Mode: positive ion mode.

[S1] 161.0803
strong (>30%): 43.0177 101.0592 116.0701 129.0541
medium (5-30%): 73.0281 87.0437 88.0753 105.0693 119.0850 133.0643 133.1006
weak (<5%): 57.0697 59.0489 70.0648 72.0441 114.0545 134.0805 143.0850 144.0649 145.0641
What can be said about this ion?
Ion C7H13O4+, likely [M+H]+ of C7H12O4; structure open. Confidence 0.97. Observed at 81 s.
Peak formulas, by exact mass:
  129.0541 C6H9O3+
  101.0592 C5H9O2+
  87.0437 C4H7O2+
  73.0281 C3H5O2+
  43.0177 C2H3O+

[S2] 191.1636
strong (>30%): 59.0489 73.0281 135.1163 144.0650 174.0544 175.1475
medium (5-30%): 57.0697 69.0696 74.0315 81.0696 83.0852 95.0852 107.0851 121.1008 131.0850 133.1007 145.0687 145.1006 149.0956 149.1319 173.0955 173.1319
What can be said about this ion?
Best ion formula, uncertain: C10H23O3+. Observed at 89 s.

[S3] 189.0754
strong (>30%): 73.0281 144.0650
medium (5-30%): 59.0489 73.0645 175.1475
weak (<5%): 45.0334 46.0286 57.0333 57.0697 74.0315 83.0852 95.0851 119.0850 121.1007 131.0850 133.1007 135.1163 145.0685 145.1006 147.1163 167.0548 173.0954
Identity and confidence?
Low-mass fragments fit 144.0650 C6H10NO3+, 73.0645 C4H9O+, 73.0281 C3H5O2+, 59.0489 C3H7O+. Observed at 90 s.

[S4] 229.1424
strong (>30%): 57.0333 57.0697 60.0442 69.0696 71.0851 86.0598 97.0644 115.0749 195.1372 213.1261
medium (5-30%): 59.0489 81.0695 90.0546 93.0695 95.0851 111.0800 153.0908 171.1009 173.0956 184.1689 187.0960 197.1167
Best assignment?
Best ion formula, uncertain: C12H21O4+. Confidence 0.87. Observed at 95 s.
Peak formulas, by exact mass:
  197.1167 C11H17O3+
  187.0960 C9H15O4+
  171.1009 C9H15O3+
  153.0908 C9H13O2+
  115.0749 C6H11O2+
  111.0800 C7H11O+
  97.0644 C6H9O+
  95.0851 C7H11+
  93.0695 C7H9+
  81.0695 C6H9+
  71.0851 C5H11+
  69.0696 C5H9+
  59.0489 C3H7O+
  57.0697 C4H9+
  57.0333 C3H5O+

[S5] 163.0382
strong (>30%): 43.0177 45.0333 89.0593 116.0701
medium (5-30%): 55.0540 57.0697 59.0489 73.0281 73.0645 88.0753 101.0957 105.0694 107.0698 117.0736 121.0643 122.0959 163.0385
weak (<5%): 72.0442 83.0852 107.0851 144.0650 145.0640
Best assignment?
Best ion formula, uncertain: C9H7O3+. The call may need more than this one scan. Some main peaks are unassigned, so the spectrum may be mixed. Observed at 95 s.

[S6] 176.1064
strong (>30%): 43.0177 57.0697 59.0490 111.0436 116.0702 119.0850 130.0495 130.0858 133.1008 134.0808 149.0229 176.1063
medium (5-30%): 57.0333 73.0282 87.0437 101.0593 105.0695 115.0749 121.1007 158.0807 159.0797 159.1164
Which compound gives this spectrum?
Best ion formula, uncertain: C11H14NO+. The call may need more than this one scan. Observed at 96 s.

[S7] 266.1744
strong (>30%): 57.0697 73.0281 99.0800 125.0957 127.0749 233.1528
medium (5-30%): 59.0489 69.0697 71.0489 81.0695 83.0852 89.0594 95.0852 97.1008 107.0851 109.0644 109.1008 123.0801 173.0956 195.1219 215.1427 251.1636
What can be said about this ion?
Best ion formula, uncertain: C15H24NO3+. Confidence 0.66. Observed at 97 s.
Peak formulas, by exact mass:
  173.0956 C12H13O+
  127.0749 C7H11O2+
  125.0957 C8H13O+
  123.0801 C8H11O+
  109.1008 C8H13+
  109.0644 C7H9O+
  107.0851 C8H11+
  99.0800 C6H11O+
  97.1008 C7H13+
  95.0852 C7H11+
  83.0852 C6H11+
  81.0695 C6H9+
  73.0281 C3H5O2+
  71.0489 C4H7O+
  69.0697 C5H9+
  59.0489 C3H7O+
  57.0697 C4H9+

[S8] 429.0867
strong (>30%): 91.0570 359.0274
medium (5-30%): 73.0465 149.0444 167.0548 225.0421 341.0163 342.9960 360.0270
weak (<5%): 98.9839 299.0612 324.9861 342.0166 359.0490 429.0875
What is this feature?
Reads as siloxane background ion. Confidence 0.95. Observed at 98 s.

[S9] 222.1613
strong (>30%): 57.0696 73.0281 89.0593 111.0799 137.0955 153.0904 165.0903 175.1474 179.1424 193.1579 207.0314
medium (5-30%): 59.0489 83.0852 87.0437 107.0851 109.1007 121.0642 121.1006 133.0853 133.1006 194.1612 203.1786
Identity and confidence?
Low-mass fragments fit 165.0903 C10H13O2+, 153.0904 C9H13O2+, 137.0955 C9H13O+, 133.1006 C10H13+, 121.1006 C9H13+, 121.0642 C8H9O+, 111.0799 C7H11O+, 109.1007 C8H13+, 107.0851 C8H11+, 83.0852 C6H11+, 59.0489 C3H7O+, 57.0696 C4H9+. Observed at 100 s.

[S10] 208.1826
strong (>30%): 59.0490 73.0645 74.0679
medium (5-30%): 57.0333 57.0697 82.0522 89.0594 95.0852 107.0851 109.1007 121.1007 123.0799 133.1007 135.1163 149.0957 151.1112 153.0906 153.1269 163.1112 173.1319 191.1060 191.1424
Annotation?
Low-mass fragments fit 153.1269 C10H17O+, 151.1112 C10H15O+, 135.1163 C10H15+, 57.0697 C4H9+. Observed at 109 s.

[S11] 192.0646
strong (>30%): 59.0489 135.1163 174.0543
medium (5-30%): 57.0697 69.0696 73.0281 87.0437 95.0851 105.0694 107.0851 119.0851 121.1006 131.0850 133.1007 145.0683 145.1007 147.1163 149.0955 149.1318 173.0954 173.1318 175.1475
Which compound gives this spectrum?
Losses from the precursor: H2O to 174.0543. Low-mass fragments fit 105.0694 C8H9+, 95.0851 C7H11+, 87.0437 C4H7O2+, 73.0281 C3H5O2+, 69.0696 C5H9+, 59.0489 C3H7O+, 57.0697 C4H9+. Observed at 113 s.

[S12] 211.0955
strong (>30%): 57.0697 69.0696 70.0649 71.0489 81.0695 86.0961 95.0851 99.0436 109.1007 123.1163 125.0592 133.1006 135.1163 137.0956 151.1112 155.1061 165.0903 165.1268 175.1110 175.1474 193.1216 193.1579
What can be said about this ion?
Losses from the precursor: CH2O2 to 165.0903, C2H2O3 to 137.0956. Low-mass fragments fit 165.0903 C10H13O2+, 155.1061 C9H15O2+, 151.1112 C10H15O+, 137.0956 C9H13O+, 135.1163 C10H15+, 133.1006 C10H13+, 125.0592 C7H9O2+, 123.1163 C9H15+, 109.1007 C8H13+, 99.0436 C5H7O2+, 95.0851 C7H11+, 81.0695 C6H9+, 71.0489 C4H7O+, 70.0649 C4H8N+, 69.0696 C5H9+, 57.0697 C4H9+. Commonly read as 70.0649 (proline immonium), though other structures fit. Observed at 114 s.

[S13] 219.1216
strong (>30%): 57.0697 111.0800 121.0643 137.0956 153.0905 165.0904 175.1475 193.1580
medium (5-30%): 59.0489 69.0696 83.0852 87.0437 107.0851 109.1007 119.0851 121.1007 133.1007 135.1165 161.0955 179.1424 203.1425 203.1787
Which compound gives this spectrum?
Composition C10H19O5+; not identified further. This ion alone may not settle the call. Confidence 0.97. Observed at 114 s.
Peak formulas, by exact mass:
  165.0904 C10H13O2+
  153.0905 C9H13O2+
  137.0956 C9H13O+
  121.1007 C9H13+
  121.0643 C8H9O+
  119.0851 C9H11+
  111.0800 C7H11O+
  109.1007 C8H13+
  107.0851 C8H11+
  87.0437 C4H7O2+
  83.0852 C6H11+
  69.0696 C5H9+
  59.0489 C3H7O+
  57.0697 C4H9+

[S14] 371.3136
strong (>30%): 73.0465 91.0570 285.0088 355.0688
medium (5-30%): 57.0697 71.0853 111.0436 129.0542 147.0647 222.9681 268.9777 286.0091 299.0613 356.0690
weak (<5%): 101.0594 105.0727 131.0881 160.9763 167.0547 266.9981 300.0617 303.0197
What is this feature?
Composition C22H43O4+; not identified further. Some main peaks are unassigned, so the spectrum may be mixed. Observed at 115 s.

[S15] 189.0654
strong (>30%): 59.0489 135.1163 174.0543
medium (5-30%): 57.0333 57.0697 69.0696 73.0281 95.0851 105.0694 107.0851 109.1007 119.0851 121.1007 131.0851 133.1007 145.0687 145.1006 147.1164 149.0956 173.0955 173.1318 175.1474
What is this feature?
Low-mass fragments fit 121.1007 C9H13+, 109.1007 C8H13+, 107.0851 C8H11+, 105.0694 C8H9+, 95.0851 C7H11+, 73.0281 C3H5O2+, 69.0696 C5H9+, 59.0489 C3H7O+, 57.0697 C4H9+, 57.0333 C3H5O+. Observed at 116 s.

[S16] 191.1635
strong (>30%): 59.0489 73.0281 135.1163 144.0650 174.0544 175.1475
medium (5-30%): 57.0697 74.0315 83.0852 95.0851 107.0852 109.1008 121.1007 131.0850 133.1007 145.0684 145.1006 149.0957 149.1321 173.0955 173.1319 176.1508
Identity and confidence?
Best ion formula, uncertain: C10H23O3+. Observed at 117 s.

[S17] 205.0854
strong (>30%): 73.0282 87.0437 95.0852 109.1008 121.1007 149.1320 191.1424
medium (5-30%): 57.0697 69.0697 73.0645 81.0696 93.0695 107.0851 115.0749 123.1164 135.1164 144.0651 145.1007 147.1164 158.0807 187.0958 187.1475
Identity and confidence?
Best ion formula, uncertain: C12H13O3+. This ion alone may not settle the call. Observed at 117 s.

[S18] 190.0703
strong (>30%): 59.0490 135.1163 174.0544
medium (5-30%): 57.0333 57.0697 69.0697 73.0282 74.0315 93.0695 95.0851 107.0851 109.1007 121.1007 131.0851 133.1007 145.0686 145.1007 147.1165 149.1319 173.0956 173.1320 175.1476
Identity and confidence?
Best ion formula, uncertain: C7H12NO5+. Some main peaks are unassigned, so the spectrum may be mixed. Observed at 117 s.

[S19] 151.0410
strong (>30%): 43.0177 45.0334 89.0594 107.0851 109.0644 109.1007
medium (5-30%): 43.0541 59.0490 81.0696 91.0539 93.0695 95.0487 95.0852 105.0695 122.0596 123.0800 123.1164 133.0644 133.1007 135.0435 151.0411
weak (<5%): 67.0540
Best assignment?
Low-mass fragments fit 89.0594 C4H9O2+, 59.0490 C3H7O+, 45.0334 C2H5O+, 43.0541 C3H7+, 43.0177 C2H3O+. Commonly read as 89.0594 (polyethylene glycol unit), though other structures fit. Observed at 125 s.

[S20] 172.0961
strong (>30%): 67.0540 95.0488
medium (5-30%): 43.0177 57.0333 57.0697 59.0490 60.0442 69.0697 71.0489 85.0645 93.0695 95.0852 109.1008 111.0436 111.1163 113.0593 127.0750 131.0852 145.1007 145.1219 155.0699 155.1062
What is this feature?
Ion C8H14NO3+, likely [M+NH4]+ of C8H10O3; structure open. Confidence 0.89. Observed at 126 s.
Peak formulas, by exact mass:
  155.0699 C8H11O3+
  127.0750 C7H11O2+
  113.0593 C6H9O2+
  111.0436 C6H7O2+
  95.0852 C7H11+
  95.0488 C6H7O+
  93.0695 C7H9+
  85.0645 C5H9O+
  71.0489 C4H7O+
  69.0697 C5H9+
  67.0540 C5H7+
  59.0490 C3H7O+
  57.0697 C4H9+
  57.0333 C3H5O+
  43.0177 C2H3O+

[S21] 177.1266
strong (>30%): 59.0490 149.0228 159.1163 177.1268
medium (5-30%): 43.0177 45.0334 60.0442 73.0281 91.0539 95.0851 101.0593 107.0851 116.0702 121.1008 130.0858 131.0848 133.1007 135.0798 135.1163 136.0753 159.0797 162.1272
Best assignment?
Ion C12H17O+, likely [M+H]+ of C12H16O; structure open. Confidence 0.75. Observed at 135 s.
Peak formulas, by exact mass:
  177.1268 C12H17O+ (precursor)
  159.1163 C12H15+
  135.1163 C10H15+
  135.0798 C9H11O+
  133.1007 C10H13+
  131.0848 C10H11+
  121.1008 C9H13+
  107.0851 C8H11+
  95.0851 C7H11+
  91.0539 C7H7+
  59.0490 C3H7O+
  45.0334 C2H5O+
  43.0177 C2H3O+

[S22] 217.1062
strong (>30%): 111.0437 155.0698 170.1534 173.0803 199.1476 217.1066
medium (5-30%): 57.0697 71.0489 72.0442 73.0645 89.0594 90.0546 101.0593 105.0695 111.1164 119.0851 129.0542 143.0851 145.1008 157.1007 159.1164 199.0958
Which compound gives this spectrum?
Ion C10H17O5+, likely [M+H]+ of C10H16O5; structure open. Confidence 0.79. Observed at 136 s.
Peak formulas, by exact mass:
  217.1066 C10H17O5+ (precursor)
  199.0958 C10H15O4+
  173.0803 C8H13O4+
  155.0698 C8H11O3+
  129.0542 C6H9O3+
  119.0851 C9H11+
  111.1164 C8H15+
  111.0437 C6H7O2+
  105.0695 C8H9+
  101.0593 C5H9O2+
  89.0594 C4H9O2+
  73.0645 C4H9O+
  71.0489 C4H7O+
  57.0697 C4H9+
Structure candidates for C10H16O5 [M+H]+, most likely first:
  42% Lactone G (AA-DEG), O=C1CCCCC(=O)OCCOCCO1
  6% 1,2,7-trioxacyclotridecane-8,13-dione, O=C1CCCCC(=O)OOCCCCO1
  52% other

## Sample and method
Sample origin: Archangium primigenium
Mass spectrometer: Orbitrap Fusion
Method: Orbitrap Fusion
Data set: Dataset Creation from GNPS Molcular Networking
